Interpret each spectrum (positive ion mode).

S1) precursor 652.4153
'592.384': 999 C33H54NO8+ loss of C2H4O2
'652.406': 511 C35H58NO10+ precursor
'255.211': 388 C19H27+
'574.377': 293 C33H52NO7+ loss of C2H6O3
'593.387': 248
'545.345': 245 C32H49O7+ loss of C3H9NO3
'435.277': 198 C25H39O6+
'634.392': 162 C35H56NO9+ loss of H2O
'575.378': 122
'178.123': 116 C11H16NO+
C35H58NO10+; most likely C35H57NO10 as [M+H]+. No structure assigned. (p = 0.85). Observed at 2.2 min.
Ranked candidates for C35H57NO10 [M+H]+: 0.21 CC(=O)OC1CC(CO)CNC12OC1CC3C4CCC5CC(OC6OC(CO)C(O)C(O)C6O)CCC5(C)C4CCC3(C)C1C2C (in silico) | 0.79 none of these

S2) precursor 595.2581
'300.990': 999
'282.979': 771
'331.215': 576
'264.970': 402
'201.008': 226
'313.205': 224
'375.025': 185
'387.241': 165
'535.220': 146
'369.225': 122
Best ion formula, uncertain: C25H48KO11S+. Another ion of the same compound would help confirm this. Observed at 6.7 min.

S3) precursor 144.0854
'115.056': 999 C6H11S+ loss of CH3N
'144.082': 972 C7H14NS+ precursor
'117.059': 946
'91.056': 321 C4H11S+ loss of C3H3N
'142.062': 291
'103.057': 197 C5H11S+ loss of C2H3N
'90.044': 162
'127.056': 156 C7H11S+ loss of NH3
'116.055': 123
'89.039': 121
Best ion formula, uncertain: C7H14NS+. A better scan would help confirm this. (p = 0.73). Observed at 0.6 min.

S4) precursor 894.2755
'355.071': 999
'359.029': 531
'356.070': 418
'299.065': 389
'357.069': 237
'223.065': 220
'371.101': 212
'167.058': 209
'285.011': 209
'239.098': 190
Likely siloxane background ion. (p = 0.95). Observed at 16.2 min.

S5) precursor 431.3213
'289.217': 999 C19H29O2+ loss of C8H14O2
'161.134': 873
'253.194': 424 C19H25+ loss of C8H18O4
'271.207': 405 C19H27O+ loss of C8H16O3
'151.077': 176 C9H11O2+
'290.218': 147
'165.092': 100 C10H13O2+
'179.106': 99 C11H15O2+
'149.133': 96 C11H17+
'147.120': 80
C27H43O4+; most likely C27H42O4 as [M+H]+. No structure assigned. (p = 0.83). Observed at 8.7 min.
Ranked candidates for C27H42O4 [M+H]+: 0.09 1beta-Hydroxycrabbogenin, C=C1CCC2(OC1)OC1CC3C4CCC5CC(O)CC(O)C5(C)C4CCC3(C)C1C2C | 0.05 CC1C2C(CC3C4CCC5CC(O)CCC5(C)C4C=CC32C)OC12CCC(C)(O)CO2 | 0.04 Nuatigenin, CC1C2C(CC3C4CC=C5CC(O)CCC5(C)C4CCC32C)OC12CCC(C)(CO)O2 | 0.82 none of these

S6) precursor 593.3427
'344.173': 999 C22H22N3O+
'343.166': 530
'593.334': 218 C33H45N4O6+ precursor
'345.178': 212
'468.248': 153
'469.257': 142 C28H37O6+ loss of C5H8N4
'470.257': 43 C27H36NO6+ loss of C6H9N3
C33H45N4O6+; most likely C33H44N4O6 as [M+H]+. No structure assigned. Likely class: Tetrapyrroles and derivatives. (p = 0.74). Observed at 2.9 min.
Ranked candidates for C33H44N4O6 [M+H]+: 0.16 CCC1=C(C)C(Cc2[nH]c(C=C3N=C(CC4NC(=O)C(C)C4CC)C(C)=C3CCC(=O)O)c(CCC(=O)O)c2C)NC1=O (in silico) | 0.84 none of these

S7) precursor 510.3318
'236.093': 999
'215.181': 616
'492.312': 594 C28H46NO4S+ loss of H2O
'201.166': 444 C12H25S+
'218.086': 442 C9H16NO3S+
'339.272': 432
'229.196': 318
'321.261': 288
'149.135': 231
'159.120': 221 C9H19S+
Best ion formula, uncertain: C28H48NO5S+. Likely class: Steroids and steroid derivatives. (p = 0.70). Observed at 5.7 min.

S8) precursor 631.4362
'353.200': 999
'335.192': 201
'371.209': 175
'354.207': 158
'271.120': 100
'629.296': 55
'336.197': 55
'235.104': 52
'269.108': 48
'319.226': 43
Best ion formula, uncertain: C36H64KO6+. Another ion of the same compound would help confirm this. Much of the strong signal is not assigned to this ion. Observed at 8.3 min.

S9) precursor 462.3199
'337.275': 999 C21H37O3+ loss of C6H7NO2
'155.013': 794
'183.044': 657 C12H7O2+
'98.984': 404
'338.187': 386
'338.281': 304
'270.126': 290
'198.128': 260 C14H16N+
'266.192': 253
'406.246': 207
Best ion formula, uncertain: C27H44NO5+. (p = 0.73). Observed at 8.0 min.

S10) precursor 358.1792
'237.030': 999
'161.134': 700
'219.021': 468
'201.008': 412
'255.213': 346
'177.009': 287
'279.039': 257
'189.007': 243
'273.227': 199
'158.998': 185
Reads as calcium adduct ion (CaC10H30N4O7+). (p = 0.55). Observed at 2.8 min.

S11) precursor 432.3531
'120.082': 999 C8H10N+
'166.087': 328 C9H12NO2+
'121.086': 170
'151.078': 139
'149.061': 99 C9H9O2+
'167.094': 88
'191.111': 83
'163.018': 63
'77.043': 59
'226.053': 56
[M+H]+ of C27H45NO3; a weak lead is N-Stearoyl phenylalanine, CCCCCCCCCCCCCCCCCC(=O)NC(Cc1ccccc1)C(=O)O or something close to it. Likely class: Carboxylic acids and derivatives. (p = 0.60). Observed at 12.9 min.
Ranked candidates for C27H45NO3 [M+H]+: 0.60 N-Stearoyl phenylalanine, CCCCCCCCCCCCCCCCCC(=O)NC(Cc1ccccc1)C(=O)O | 0.40 none of these

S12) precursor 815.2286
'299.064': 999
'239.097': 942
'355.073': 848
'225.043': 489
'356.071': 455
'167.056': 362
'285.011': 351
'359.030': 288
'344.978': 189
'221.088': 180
Likely siloxane background ion. (p = 0.95). Observed at 16.2 min.

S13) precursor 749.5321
'309.244': 999 C19H33O3+
'335.258': 663 C21H35O3+
'261.225': 302
'184.073': 237
'355.268': 169
'243.211': 161 C18H27+
'336.264': 161
'587.462': 124
'569.464': 122 C34H66O4P+ loss of C6H12O6
'187.151': 115
Best ion formula, uncertain: C40H78O10P+. (p = 0.58). Observed at 14.5 min.

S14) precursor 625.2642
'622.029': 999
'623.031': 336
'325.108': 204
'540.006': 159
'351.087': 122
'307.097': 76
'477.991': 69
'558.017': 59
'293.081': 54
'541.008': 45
The ion is C36H37N2O8+. Much of the strong signal is not assigned to this ion. Observed at 4.1 min.

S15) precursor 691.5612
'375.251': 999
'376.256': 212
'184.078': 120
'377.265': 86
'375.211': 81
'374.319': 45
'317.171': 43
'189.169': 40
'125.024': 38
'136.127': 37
Best ion formula, uncertain: C44H76NaO4+. Another ion of the same compound would help confirm this. (p = 0.57). Observed at 9.9 min.

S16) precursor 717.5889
'536.504': 999 C34H66NO3+ loss of C6H16NO3P
'282.280': 415 C18H36NO+
'184.077': 395 C12H10NO+
'537.505': 291
'247.243': 278 C18H31+
'264.270': 211 C18H34N+
'554.510': 204
'272.255': 142 C16H34NO2+
'148.999': 139
'262.250': 102 C18H32N+
Best ion formula, uncertain: C40H82N2O6P+. (p = 0.59). Observed at 14.6 min.

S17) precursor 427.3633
'165.092': 999 C10H13O2+
'339.224': 223
'205.124': 195 C13H17O2+
'166.096': 96
'137.098': 95
'95.087': 65 C7H11+
'357.232': 64
'109.102': 49 C8H13+
'206.127': 47
'191.108': 46 C12H15O2+
C29H47O2+; most likely C29H46O2 as [M+H]+. No structure assigned. Likely class: Prenol lipids. (p = 0.70). Observed at 8.7 min.
Ranked candidates for C29H46O2 [M+H]+: 0.30 CC(C)=CCCC(C)=CCCC(C)CCCC1(C)CCc2c(C)c(O)c(C)c(C)c2O1 | 0.08 CC(C)=CCCC(C)=CCCC(C)=CCCC(C)CCc1c(C)c(O)c(C)c(C)c1O | 0.62 none of these

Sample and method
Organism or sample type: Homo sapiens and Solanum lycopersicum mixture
Instrument: maXis
Study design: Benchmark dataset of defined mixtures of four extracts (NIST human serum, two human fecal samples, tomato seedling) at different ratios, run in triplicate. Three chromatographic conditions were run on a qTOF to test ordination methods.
Material: mixture of human serum (NIST SRM 1950), human fecal extracts and tomato seedling extract
Serum percent: 20
Extract: 70/30 methanol/water, SPE Oasis HLB
Study: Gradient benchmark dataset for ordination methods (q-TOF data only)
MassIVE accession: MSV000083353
